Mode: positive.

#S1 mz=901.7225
884.7690 6
883.8191 13
673.5566 8 C46H73O3+
647.4946 40
645.5168 23
625.5422 18 C38H73O6+
623.5227 66
621.5263 61 C42H69O3+
620.7542 6
619.5408 100 C41H72NaO2+
603.5936 4
601.5491 7
599.5254 5 C36H71O6+
597.5125 47
595.5056 10
575.5327 4
571.4817 10 C39H64NaO+
C57H98NaO6+; most likely C57H98O6 as [M+Na]+. No structure assigned. A better scan would help confirm this. (p = 0.92). It comes off at 26.9 min.

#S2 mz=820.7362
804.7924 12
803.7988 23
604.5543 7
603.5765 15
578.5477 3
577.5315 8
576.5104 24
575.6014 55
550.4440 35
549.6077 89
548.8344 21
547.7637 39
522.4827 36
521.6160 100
Tentative composition C51H98NO6+. It comes off at 26.9 min.

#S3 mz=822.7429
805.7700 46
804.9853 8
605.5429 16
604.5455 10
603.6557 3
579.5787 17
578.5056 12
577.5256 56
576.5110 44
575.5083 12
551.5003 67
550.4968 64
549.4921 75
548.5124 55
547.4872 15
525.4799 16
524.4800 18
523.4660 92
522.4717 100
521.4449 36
Tentative composition C51H98NO6+. The selected precursor is its M+2 isotope peak. It comes off at 27.0 min.

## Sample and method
Sample origin: Homo sapiens
Preparation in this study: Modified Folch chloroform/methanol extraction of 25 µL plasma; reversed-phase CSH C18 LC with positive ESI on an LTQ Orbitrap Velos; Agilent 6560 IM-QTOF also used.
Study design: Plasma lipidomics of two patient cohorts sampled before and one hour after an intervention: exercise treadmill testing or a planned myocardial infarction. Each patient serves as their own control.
Extract: modified Folch chloroform/methanol
Method: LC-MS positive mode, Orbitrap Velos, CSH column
Material: plasma
Project: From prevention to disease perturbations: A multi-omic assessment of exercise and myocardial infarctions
